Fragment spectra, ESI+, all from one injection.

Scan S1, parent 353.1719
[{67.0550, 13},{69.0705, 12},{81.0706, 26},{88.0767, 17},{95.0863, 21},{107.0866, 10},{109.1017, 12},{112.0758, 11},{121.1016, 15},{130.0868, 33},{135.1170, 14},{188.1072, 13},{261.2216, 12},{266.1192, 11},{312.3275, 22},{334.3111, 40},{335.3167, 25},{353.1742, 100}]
By mass alone: 135.1170 C10H15+, 130.0868 C6H12NO2+, 121.1016 C9H13+, 112.0758 C6H10NO+, 109.1017 C8H13+, 107.0866 C8H11+, 95.0863 C7H11+, 81.0706 C6H9+, 69.0705 C5H9+, 67.0550 C5H7+. No confident formula. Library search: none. tR 813 s.

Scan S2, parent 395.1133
[{57.0707, 4},{69.0708, 7} "C5H9+",{71.0863, 4},{81.0707, 10} "C6H9+",{83.0863, 4} "C6H11+",{95.0865, 7} "C7H11+",{109.1015, 6},{133.1018, 4},{145.0289, 22} "C9H5O2+",{145.0612, 5},{147.1173, 4},{159.1178, 4},{161.1329, 5},{177.0553, 100} "C10H9O3+",{236.1660, 4},{237.1689, 6},{348.2350, 5},{349.2393, 4}]
Tentative composition C22H19O7+. tR 814 s.

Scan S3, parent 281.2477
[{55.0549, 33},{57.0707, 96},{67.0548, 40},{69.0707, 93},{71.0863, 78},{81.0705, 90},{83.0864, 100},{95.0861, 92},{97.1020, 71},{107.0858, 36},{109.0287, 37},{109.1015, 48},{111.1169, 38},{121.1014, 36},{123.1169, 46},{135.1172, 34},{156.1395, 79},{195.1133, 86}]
By mass alone: 135.1172 C10H15+, 123.1169 C9H15+, 121.1014 C9H13+, 111.1169 C8H15+, 109.1015 C8H13+, 107.0858 C8H11+, 97.1020 C7H13+, 95.0861 C7H11+, 83.0864 C6H11+, 81.0705 C6H9+, 71.0863 C5H11+, 69.0707 C5H9+, 67.0548 C5H7+, 55.0549 C4H7+. No confident formula. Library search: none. tR 814 s.

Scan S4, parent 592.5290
[{60.0453, 14},{69.0707, 13} "C5H9+",{81.0705, 20} "C6H9+",{83.0861, 9} "C6H11+",{86.0972, 13},{95.0862, 19} "C7H11+",{97.1018, 12} "C7H13+",{104.1077, 100},{109.1019, 17} "C8H13+",{121.1019, 16} "C9H13+",{149.1334, 10} "C11H17+",{184.0746, 22} "C9H12O4+•",{247.2434, 24} "C18H31+",{264.2696, 12} "C18H34N+",{265.2540, 15} "C18H33O+",{282.2801, 14} "C18H36NO+",{574.5573, 12},{592.5336, 99} "C37H70NO4+ precursor"]
Tentative composition C37H70NO4+. Another ion of the same compound would help confirm this. tR 815 s.

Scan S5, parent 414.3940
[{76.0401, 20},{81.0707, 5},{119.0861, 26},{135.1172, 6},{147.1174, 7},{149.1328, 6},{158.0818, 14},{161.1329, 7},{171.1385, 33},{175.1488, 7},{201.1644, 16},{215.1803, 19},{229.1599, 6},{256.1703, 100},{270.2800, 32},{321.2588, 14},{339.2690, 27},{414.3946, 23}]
By mass alone: 171.1385 C10H19O2+, 161.1329 C12H17+, 158.0818 C7H12NO3+, 149.1328 C11H17+, 147.1174 C11H15+, 135.1172 C10H15+, 119.0861 C9H11+, 81.0707 C6H9+, 76.0401 C2H6NO2+. No confident formula. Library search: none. tR 815 s.

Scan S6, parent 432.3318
[{57.0707, 23} "C4H9+",{69.0707, 14} "C5H9+",{71.0862, 17} "C5H11+",{86.0605, 26},{95.0862, 15} "C7H11+",{102.0559, 28},{119.0858, 24} "C9H11+",{132.0660, 100},{164.0836, 24} "C10H12O2+•",{165.0903, 47},{166.0954, 42},{167.0710, 64} "C9H11O3+",{168.0744, 23},{174.0768, 25} "C7H12NO4+",{326.3084, 13},{336.2905, 14} "C21H38NO2+ loss of C2H8O4",{354.3004, 12},{372.3129, 16} "C21H42NO4+ loss of C2H4O2"]
Tentative composition C23H46NO6+. tR 815 s.

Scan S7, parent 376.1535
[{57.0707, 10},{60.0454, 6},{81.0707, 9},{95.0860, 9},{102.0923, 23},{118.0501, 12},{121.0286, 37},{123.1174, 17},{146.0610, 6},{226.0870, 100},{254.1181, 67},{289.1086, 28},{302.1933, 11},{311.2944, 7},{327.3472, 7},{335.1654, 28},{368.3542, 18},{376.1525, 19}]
By mass alone: 123.1174 C9H15+, 118.0501 C4H8NO3+, 102.0923 C5H12NO+, 95.0860 C7H11+, 81.0707 C6H9+, 57.0707 C4H9+. Ranked ion formulas (unconfirmed): C23H22NO4+ 0.39; C15H26N3O6S+ 0.18. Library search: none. tR 816 s.

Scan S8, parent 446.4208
[{50.9241, 1},{57.0706, 3} "C4H9+",{69.0706, 2} "C5H9+",{71.0863, 1} "C5H11+",{81.0708, 1} "C6H9+",{83.0862, 1} "C6H11+",{100.9946, 1},{165.0919, 2},{173.9017, 1},{181.0849, 1},{208.2063, 3} "C14H26N+",{340.3578, 10} "C22H46NO+",{384.3851, 24} "C24H50NO2+ loss of C2H6O2",{402.2168, 1},{428.3260, 5},{446.4229, 100} "C26H56NO4+ precursor"]
Tentative composition C26H56NO4+. tR 816 s.
Ranked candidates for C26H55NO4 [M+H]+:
CCCCCCCCCCCCCC(CCCCN)(C(C)OC(C)O)C(C)OC(C)O, p=0.26
CCCCCCCCCCCCCCCCCCN(CCOCCO)CCOCCO, p=0.06
2-[docosyl(2-hydroxyethoxy)amino]oxyethanol, CCCCCCCCCCCCCCCCCCCCCCN(OCCO)OCCO, p=0.03
something else, p=0.65

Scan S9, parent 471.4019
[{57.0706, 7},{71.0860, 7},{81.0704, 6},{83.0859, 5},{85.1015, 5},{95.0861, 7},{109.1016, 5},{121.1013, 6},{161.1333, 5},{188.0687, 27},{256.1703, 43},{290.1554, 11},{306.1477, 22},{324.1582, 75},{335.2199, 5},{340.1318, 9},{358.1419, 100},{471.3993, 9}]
By mass alone: 161.1333 C12H17+, 121.1013 C9H13+, 95.0861 C7H11+, 85.1015 C6H13+, 83.0859 C6H11+, 81.0704 C6H9+, 71.0860 C5H11+, 57.0706 C4H9+. No confident formula. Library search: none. tR 816 s.

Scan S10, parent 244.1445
[{62.0607, 2} "C2H8NO+",{70.0659, 15} "C4H8N+",{81.0345, 1} "C5H5O+",{98.0606, 2} "C5H8NO+",{113.0341, 1},{120.0814, 13} "C8H10N+",{133.9750, 2},{154.0740, 1},{179.9809, 1},{180.9557, 2},{197.0600, 7},{198.0930, 1} "C13H12NO+ loss of CH6N2",{217.0690, 2},{217.1333, 3},{226.0693, 1},{226.1089, 2},{226.1809, 3},{244.1452, 100} "C14H18N3O+ precursor"]
Tentative composition C14H18N3O+. tR 817 s.

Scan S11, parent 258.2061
[{57.0707, 31} "C4H9+",{69.0706, 10} "C5H9+",{71.0863, 22} "C5H11+",{76.0402, 100} "C2H6NO2+",{81.0706, 17} "C6H9+",{85.1017, 17} "C6H13+",{95.0866, 23} "C7H11+",{104.1082, 13} "C5H14NO+",{109.1019, 20} "C8H13+",{123.1175, 11} "C9H15+",{126.0552, 15} "C6H8NO2+",{161.1328, 9} "C12H17+ loss of C2H11NO3",{189.1116, 14},{190.1137, 20},{201.1115, 16},{202.1129, 31},{212.1279, 13},{230.1657, 14}]
[M+H]+ of C14H27NO3; probably N-Lauroylglycine, CCCCCCCCCCCC(=O)NCC(=O)O or a near isomer. tR 817 s.
Ranked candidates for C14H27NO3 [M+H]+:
N-Lauroylglycine, CCCCCCCCCCCC(=O)NCC(=O)O, p=0.78
something else, p=0.22

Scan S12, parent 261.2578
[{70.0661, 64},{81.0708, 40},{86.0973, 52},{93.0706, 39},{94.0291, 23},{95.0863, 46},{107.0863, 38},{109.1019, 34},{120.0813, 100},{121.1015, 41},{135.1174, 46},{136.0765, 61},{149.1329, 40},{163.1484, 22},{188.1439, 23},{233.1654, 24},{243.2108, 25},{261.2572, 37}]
By mass alone: 163.1484 C12H19+, 149.1329 C11H17+, 135.1174 C10H15+, 121.1015 C9H13+, 109.1019 C8H13+, 107.0863 C8H11+, 95.0863 C7H11+, 93.0706 C7H9+. No confident formula. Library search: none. tR 817 s.

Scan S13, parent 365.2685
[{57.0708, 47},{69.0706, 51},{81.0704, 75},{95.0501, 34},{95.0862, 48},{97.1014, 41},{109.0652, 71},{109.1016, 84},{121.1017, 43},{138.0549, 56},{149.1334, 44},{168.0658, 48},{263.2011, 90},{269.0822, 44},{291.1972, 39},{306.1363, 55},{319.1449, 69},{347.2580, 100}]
By mass alone: 149.1334 C11H17+, 121.1017 C9H13+, 109.1016 C8H13+, 109.0652 C7H9O+, 97.1014 C7H13+, 95.0862 C7H11+, 95.0501 C6H7O+, 81.0704 C6H9+, 69.0706 C5H9+. No confident formula. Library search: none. tR 817 s.

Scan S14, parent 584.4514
[{57.0707, 10} "C4H9+",{60.0452, 28},{81.0707, 16} "C6H9+",{89.0604, 11},{95.0862, 12} "C7H11+",{97.1018, 8} "C7H13+",{109.1015, 10} "C8H13+",{123.1171, 15} "C9H15+",{145.0502, 36} "C6H9O4+",{264.2690, 9} "C18H34N+",{268.2637, 17},{280.3006, 39} "C19H38N+",{283.2639, 14} "C18H35O2+",{298.3120, 58} "C19H40NO+",{300.2909, 8} "C18H38NO2+",{340.3220, 100} "C21H42NO2+",{548.5414, 33},{566.5528, 80}]
Tentative composition C33H62NO7+. This spectrum alone may not be enough to confirm it. tR 817 s.

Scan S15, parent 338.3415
[{57.0708, 77} "C4H9+",{69.0707, 73} "C5H9+",{71.0863, 54} "C5H11+",{81.0707, 58} "C6H9+",{83.0863, 95} "C6H11+",{85.1020, 29} "C6H13+",{95.0862, 58} "C7H11+",{97.1019, 100} "C7H13+",{100.0764, 29} "C5H10NO+",{109.1018, 41} "C8H13+",{111.1174, 51} "C8H15+",{114.0919, 40} "C6H12NO+",{121.1017, 39} "C9H13+",{135.1173, 44} "C10H15+",{149.1330, 37} "C11H17+",{303.3060, 54} "C22H39+ loss of H2O + NH3",{321.3161, 35} "C22H41O+ loss of NH3",{338.3429, 82} "C22H44NO+ precursor"]
Likely formula C22H43NO ([M+H]+, ion C22H44NO+). tR 817 s.

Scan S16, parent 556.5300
[{60.0452, 31} "C2H6NO+",{67.0550, 6} "C5H7+",{81.0707, 13} "C6H9+",{83.0863, 9} "C6H11+",{95.0862, 12} "C7H11+",{97.1020, 9} "C7H13+",{109.1016, 8} "C8H13+",{252.2692, 23} "C17H34N+",{254.2488, 9} "C16H32NO+",{266.2848, 22} "C18H36N+",{268.2636, 9},{270.2800, 37} "C17H36NO+",{284.2959, 36} "C18H38NO+",{288.2909, 5} "C17H38NO2+",{312.2907, 9} "C19H38NO2+",{326.3063, 6} "C20H40NO2+",{520.5106, 43} "C34H66NO2+ loss of 2 H2O",{538.5212, 100} "C34H68NO3+ loss of H2O"]
Likely the lipid Cer 34:0;O3 (C34H69NO4, [M+H]+). tR 817 s.

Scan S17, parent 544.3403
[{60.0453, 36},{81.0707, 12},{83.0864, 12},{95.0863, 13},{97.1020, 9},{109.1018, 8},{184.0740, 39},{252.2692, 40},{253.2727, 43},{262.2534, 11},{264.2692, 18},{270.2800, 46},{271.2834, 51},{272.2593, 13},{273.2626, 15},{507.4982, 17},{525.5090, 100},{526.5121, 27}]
Ion formula C28H51NO7P+; adduct and structure open. A better scan would help confirm this. Some main peaks are unassigned, so the spectrum may be mixed. tR 818 s.

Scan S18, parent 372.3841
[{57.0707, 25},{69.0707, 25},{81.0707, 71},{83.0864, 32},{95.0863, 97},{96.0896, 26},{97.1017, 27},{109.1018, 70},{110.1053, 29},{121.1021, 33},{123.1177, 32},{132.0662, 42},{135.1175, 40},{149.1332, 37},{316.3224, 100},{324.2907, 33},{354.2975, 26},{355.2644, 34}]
Neutral losses: C4H8 to 316.3224. Ranked ion formulas (unconfirmed): C23H50NO2+ 0.57. The first would be C23H49NO2 as [M+H]+. Assuming C23H50NO2+: fragments: 316.3224 C19H42NO2+, 149.1332 C11H17+, 135.1175 C10H15+, 123.1177 C9H15+, 121.1021 C9H13+, 109.1018 C8H13+, 97.1017 C7H13+, 95.0863 C7H11+, 83.0864 C6H11+, 81.0707 C6H9+, 69.0707 C5H9+, 57.0707 C4H9+. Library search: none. tR 818 s.

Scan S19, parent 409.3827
[{69.0707, 46} "C5H9+",{81.0707, 63} "C6H9+",{83.0864, 56} "C6H11+",{95.0863, 85} "C7H11+",{96.0451, 42},{97.1016, 31} "C7H13+",{109.1018, 93} "C8H13+",{121.1021, 43} "C9H13+",{123.1173, 49} "C9H15+",{135.1175, 46} "C10H15+",{137.1331, 54} "C10H17+",{149.1331, 75} "C11H17+",{161.1337, 32} "C12H17+",{163.1495, 32} "C12H19+",{191.1795, 49} "C14H23+",{203.1801, 41} "C15H23+",{217.1965, 35} "C16H25+",{337.2362, 100}]
Ion formula C30H49+; adduct and structure open. tR 818 s.

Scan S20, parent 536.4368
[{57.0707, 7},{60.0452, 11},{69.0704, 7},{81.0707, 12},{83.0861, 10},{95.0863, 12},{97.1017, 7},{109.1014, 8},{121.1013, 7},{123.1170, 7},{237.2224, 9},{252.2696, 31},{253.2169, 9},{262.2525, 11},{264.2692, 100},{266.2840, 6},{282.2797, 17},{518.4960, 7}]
By mass alone: 123.1170 C9H15+, 121.1013 C9H13+, 109.1014 C8H13+, 97.1017 C7H13+, 95.0863 C7H11+, 83.0861 C6H11+, 81.0707 C6H9+, 69.0704 C5H9+, 57.0707 C4H9+. No confident formula. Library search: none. tR 818 s.

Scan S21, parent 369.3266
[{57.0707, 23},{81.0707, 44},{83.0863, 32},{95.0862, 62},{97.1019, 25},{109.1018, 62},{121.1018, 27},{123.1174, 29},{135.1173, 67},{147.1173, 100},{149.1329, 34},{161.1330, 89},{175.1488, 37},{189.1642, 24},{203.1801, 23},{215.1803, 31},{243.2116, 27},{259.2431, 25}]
By mass alone: 161.1330 C12H17+, 149.1329 C11H17+, 147.1173 C11H15+, 135.1173 C10H15+, 123.1174 C9H15+, 121.1018 C9H13+, 109.1018 C8H13+, 97.1019 C7H13+, 95.0862 C7H11+, 83.0863 C6H11+, 81.0707 C6H9+. No confident formula. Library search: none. tR 818 s.

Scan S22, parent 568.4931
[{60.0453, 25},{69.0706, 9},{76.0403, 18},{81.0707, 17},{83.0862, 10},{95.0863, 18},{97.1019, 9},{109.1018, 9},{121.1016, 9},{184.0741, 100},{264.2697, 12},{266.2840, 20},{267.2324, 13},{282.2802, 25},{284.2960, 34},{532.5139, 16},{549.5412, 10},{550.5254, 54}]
By mass alone: 121.1016 C9H13+, 109.1018 C8H13+, 97.1019 C7H13+, 95.0863 C7H11+, 83.0862 C6H11+, 81.0707 C6H9+, 69.0706 C5H9+. No confident formula. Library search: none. tR 818 s.

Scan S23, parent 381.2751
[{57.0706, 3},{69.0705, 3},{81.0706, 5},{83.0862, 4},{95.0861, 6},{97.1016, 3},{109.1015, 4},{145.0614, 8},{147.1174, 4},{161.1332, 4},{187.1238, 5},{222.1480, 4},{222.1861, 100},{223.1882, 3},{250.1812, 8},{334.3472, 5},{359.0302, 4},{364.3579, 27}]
By mass alone: 145.0614 C5H9N2O3+, 95.0861 C7H11+, 81.0706 C6H9+. Ranked ion formulas (unconfirmed): C21H37N2O4+ 0.23. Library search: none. tR 818 s.

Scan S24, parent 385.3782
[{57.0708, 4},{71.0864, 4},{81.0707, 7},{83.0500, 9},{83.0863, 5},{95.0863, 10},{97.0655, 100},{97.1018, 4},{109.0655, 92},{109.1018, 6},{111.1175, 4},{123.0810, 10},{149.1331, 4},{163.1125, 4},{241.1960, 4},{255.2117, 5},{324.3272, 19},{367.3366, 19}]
Ranked ion formulas (unconfirmed): C23H49N2O2+ 0.51. The first would be C23H48N2O2 as [M+H]+. Assuming C23H49N2O2+: assigned ions: 324.3272 C21H42NO+, 123.0810 C8H11O+, 111.1175 C8H15+, 109.1018 C8H13+, 109.0655 C7H9O+, 97.1018 C7H13+, 97.0655 C6H9O+, 95.0863 C7H11+, 83.0863 C6H11+, 83.0500 C5H7O+, 81.0707 C6H9+, 71.0864 C5H11+, 57.0708 C4H9+. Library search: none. tR 818 s.

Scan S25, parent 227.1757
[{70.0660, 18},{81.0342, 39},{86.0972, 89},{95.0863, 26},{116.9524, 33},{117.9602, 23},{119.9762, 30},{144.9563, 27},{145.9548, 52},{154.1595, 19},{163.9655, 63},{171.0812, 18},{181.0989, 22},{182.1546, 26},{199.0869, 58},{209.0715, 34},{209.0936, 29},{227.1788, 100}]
Tentative composition C12H23N2O2+. This spectrum alone may not be enough to confirm it. tR 819 s.

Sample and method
Source given for the study: cereal vinegar sediment (food)
MS platform: Q Exactive HF-X
Preparation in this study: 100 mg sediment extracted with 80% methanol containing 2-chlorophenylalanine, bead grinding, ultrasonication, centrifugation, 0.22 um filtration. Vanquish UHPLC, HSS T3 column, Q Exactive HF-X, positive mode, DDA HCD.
Material: cereal vinegar sediment
Method: positive mode, HSS T3, Q Exactive HF-X
Extract: 80% methanol
Study: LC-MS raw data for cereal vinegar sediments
